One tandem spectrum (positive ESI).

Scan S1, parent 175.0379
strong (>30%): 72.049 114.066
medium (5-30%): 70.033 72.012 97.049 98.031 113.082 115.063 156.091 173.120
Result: By mass alone: 114.066 C4H8N3O+. Elutes at 16 s.

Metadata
Species: Boletopsis grisea group
Acquired on: impact HD
Sample metadata: setting: wild collected, mushroom festival, rural; extract: methanol; material: mushroom fruiting body tissue
Project: Mount Pisgah Mushrooms 2019 Samples
